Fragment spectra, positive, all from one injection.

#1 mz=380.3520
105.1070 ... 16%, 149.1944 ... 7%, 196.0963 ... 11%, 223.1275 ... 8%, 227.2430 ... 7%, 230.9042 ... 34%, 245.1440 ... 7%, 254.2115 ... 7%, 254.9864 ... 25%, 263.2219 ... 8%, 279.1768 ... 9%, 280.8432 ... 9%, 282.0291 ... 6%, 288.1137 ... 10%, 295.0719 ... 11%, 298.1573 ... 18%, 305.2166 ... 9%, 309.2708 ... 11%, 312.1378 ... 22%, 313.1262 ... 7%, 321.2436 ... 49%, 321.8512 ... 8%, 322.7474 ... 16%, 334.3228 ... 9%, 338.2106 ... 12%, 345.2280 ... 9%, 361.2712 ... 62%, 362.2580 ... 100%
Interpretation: Ion formula probably C22H47NNaO2+. Another ion of the same compound would help confirm this. Some main peaks are unassigned, so the spectrum may be mixed. It comes off at 32.2 min.

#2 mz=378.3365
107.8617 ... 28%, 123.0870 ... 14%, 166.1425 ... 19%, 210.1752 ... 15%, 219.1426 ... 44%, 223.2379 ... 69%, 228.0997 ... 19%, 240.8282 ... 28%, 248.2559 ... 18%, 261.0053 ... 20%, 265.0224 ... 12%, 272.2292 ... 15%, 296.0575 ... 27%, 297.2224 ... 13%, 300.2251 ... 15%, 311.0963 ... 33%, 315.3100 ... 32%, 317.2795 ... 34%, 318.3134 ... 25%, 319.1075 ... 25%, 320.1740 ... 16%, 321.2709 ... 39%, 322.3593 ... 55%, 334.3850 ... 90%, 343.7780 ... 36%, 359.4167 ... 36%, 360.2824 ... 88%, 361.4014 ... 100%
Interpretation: The ion is C22H45NNaO2+. Another ion of the same compound would help confirm this. Some main peaks are unassigned, so the spectrum may be mixed. It comes off at 32.2 min.

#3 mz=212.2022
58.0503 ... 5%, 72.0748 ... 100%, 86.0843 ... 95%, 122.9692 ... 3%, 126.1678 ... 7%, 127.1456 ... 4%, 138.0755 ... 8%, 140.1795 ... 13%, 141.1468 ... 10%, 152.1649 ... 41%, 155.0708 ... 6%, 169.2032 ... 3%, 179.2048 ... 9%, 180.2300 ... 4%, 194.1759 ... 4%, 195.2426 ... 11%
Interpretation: Ion formula probably C13H26NO+. A better scan would help confirm this. Some main peaks are unassigned, so the spectrum may be mixed. It comes off at 32.3 min.

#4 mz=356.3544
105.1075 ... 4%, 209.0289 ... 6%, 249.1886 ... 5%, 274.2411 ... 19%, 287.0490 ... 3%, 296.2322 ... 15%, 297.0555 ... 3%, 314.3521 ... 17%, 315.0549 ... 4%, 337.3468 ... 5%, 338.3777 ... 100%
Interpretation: Ion formula probably C22H46NO2+. Some main peaks are unassigned, so the spectrum may be mixed. It comes off at 32.3 min.

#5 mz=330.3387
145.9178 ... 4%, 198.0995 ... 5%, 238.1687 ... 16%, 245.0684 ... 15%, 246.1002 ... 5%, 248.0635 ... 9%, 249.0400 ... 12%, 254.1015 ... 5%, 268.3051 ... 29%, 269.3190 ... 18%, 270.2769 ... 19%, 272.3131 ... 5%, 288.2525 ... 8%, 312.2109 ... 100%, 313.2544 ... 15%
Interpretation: Ion formula probably C20H44NO2+. Some main peaks are unassigned, so the spectrum may be mixed. It comes off at 32.3 min.

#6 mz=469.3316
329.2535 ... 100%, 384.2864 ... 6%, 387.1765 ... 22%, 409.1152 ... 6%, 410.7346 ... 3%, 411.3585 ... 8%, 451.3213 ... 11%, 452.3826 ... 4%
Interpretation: Ion formula probably C28H46NaO4+. A better scan would help confirm this. Some main peaks are unassigned, so the spectrum may be mixed. It comes off at 32.3 min.

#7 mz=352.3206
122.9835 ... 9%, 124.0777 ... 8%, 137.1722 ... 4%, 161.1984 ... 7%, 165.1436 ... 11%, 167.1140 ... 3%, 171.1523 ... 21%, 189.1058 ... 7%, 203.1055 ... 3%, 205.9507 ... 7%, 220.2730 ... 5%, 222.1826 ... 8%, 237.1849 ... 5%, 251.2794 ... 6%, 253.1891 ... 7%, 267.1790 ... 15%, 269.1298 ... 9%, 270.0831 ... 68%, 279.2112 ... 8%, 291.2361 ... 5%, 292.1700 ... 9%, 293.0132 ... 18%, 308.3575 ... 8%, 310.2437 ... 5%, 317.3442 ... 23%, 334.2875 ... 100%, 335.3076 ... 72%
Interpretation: Ion formula probably C20H43NNaO2+. Another ion of the same compound would help confirm this. Some main peaks are unassigned, so the spectrum may be mixed. It comes off at 32.3 min.

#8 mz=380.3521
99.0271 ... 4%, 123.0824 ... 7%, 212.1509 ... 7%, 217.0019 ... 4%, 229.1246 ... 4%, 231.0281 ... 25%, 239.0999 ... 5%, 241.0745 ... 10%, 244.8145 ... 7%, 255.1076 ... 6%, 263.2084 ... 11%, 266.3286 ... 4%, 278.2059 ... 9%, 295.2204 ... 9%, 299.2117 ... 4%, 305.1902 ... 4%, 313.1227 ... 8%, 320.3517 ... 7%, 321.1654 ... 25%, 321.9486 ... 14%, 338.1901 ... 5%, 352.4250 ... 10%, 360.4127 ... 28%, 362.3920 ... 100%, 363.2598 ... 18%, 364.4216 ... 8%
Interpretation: Ion formula probably C22H47NNaO2+. Another ion of the same compound would help confirm this. It comes off at 32.4 min.

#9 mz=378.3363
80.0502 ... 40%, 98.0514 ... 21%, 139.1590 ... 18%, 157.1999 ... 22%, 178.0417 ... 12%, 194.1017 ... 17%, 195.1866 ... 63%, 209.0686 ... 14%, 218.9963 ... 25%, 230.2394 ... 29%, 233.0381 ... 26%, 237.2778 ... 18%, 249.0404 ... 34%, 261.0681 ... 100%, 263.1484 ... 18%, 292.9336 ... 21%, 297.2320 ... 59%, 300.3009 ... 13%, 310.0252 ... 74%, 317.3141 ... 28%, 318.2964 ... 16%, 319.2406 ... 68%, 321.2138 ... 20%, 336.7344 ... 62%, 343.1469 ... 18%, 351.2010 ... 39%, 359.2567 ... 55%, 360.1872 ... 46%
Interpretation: Ion formula probably C22H45NNaO2+. Another ion of the same compound would help confirm this. Some main peaks are unassigned, so the spectrum may be mixed. It comes off at 32.4 min.

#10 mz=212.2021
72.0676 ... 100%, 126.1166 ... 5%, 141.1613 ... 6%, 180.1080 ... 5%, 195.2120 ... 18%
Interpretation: Ion formula probably C13H26NO+. A better scan would help confirm this. Some main peaks are unassigned, so the spectrum may be mixed. It comes off at 32.4 min.

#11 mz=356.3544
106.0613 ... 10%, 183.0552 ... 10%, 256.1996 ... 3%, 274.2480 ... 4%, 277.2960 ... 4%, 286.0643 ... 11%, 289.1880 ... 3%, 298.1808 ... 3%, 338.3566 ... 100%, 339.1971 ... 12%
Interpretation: The ion is C22H46NO2+. Some main peaks are unassigned, so the spectrum may be mixed. It comes off at 32.5 min.

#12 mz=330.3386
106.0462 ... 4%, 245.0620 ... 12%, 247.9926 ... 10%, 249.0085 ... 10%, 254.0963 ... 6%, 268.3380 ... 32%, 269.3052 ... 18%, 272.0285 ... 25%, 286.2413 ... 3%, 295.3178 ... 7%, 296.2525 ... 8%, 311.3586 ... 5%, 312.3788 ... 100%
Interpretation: Ion formula probably C20H44NO2+. Some main peaks are unassigned, so the spectrum may be mixed. It comes off at 32.5 min.

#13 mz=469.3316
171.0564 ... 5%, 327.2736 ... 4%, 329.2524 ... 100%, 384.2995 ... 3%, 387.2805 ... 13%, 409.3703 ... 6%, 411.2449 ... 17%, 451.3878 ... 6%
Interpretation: Ion formula probably C28H46NaO4+. A better scan would help confirm this. Some main peaks are unassigned, so the spectrum may be mixed. It comes off at 32.5 min.

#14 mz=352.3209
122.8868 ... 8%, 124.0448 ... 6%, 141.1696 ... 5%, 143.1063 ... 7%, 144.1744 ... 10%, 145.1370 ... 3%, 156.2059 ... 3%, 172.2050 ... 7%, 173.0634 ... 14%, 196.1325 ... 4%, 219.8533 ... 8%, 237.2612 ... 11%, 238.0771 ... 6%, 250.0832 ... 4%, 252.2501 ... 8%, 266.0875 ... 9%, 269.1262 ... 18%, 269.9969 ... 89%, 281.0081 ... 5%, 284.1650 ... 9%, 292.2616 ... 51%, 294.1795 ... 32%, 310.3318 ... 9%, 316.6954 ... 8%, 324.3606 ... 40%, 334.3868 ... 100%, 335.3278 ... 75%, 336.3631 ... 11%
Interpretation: Ion formula probably C20H43NNaO2+. Another ion of the same compound would help confirm this. Some main peaks are unassigned, so the spectrum may be mixed. It comes off at 32.5 min.

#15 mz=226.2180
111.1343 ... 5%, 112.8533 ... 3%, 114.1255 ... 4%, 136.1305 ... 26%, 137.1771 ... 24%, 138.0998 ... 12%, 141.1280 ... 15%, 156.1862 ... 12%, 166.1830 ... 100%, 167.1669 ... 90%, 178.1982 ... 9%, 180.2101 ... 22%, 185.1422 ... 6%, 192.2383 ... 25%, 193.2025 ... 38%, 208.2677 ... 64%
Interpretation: Ion formula probably C14H28NO+. A better scan would help confirm this. Some main peaks are unassigned, so the spectrum may be mixed. It comes off at 32.5 min.

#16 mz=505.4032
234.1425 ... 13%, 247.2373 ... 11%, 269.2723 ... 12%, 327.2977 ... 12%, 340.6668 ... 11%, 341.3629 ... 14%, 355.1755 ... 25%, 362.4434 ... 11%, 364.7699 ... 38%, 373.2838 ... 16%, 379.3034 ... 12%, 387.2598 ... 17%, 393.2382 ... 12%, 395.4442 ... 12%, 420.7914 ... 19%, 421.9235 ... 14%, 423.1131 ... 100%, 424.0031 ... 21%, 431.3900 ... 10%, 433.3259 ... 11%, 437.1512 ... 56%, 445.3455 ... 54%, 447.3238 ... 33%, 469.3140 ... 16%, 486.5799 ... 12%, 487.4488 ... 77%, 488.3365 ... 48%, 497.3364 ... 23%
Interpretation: Ion formula probably C30H53N2O4+. A better scan would help confirm this. Some main peaks are unassigned, so the spectrum may be mixed. It comes off at 32.5 min.

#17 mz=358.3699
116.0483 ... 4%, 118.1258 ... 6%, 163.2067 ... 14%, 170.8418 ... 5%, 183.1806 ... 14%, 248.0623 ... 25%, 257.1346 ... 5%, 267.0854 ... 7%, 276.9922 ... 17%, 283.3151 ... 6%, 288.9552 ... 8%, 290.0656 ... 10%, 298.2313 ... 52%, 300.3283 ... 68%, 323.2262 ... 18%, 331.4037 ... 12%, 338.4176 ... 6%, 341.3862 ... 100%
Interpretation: The ion is C22H48NO2+. It comes off at 32.5 min.

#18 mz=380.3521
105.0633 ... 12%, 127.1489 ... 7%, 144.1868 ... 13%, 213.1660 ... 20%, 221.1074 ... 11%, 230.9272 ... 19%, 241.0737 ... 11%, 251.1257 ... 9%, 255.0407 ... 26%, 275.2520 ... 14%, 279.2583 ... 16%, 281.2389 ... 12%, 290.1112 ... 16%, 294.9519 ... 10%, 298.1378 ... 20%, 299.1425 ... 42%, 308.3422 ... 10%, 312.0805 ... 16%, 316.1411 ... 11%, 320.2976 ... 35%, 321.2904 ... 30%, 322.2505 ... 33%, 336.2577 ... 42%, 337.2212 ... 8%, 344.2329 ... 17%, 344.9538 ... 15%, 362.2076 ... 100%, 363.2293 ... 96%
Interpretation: Ion formula probably C22H47NNaO2+. Another ion of the same compound would help confirm this. Some main peaks are unassigned, so the spectrum may be mixed. It comes off at 32.5 min.

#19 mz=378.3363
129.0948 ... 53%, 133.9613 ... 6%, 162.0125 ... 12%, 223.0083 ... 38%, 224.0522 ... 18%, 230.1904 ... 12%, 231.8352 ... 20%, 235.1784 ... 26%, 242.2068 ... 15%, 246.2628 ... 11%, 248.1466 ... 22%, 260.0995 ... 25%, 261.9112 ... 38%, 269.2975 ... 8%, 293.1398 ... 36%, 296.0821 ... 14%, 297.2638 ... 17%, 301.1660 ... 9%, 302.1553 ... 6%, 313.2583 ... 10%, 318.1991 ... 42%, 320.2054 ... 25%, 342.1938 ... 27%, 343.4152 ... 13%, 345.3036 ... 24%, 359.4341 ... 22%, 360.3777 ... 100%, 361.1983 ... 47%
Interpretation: The ion is C22H45NNaO2+. Another ion of the same compound would help confirm this. Some main peaks are unassigned, so the spectrum may be mixed. It comes off at 32.6 min.

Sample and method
Organism or sample type: Homo sapiens
Mass spectrometer: LTQ Orbitrap Velos
Study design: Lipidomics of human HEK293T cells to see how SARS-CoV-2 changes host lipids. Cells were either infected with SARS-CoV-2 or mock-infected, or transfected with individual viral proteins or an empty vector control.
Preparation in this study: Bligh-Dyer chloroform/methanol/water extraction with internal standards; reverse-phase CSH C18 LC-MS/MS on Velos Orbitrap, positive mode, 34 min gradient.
Material: cells
Treatment: viral protein NSP4 plasmid
Time: 48 h
Strain: HEK293T
Dataset: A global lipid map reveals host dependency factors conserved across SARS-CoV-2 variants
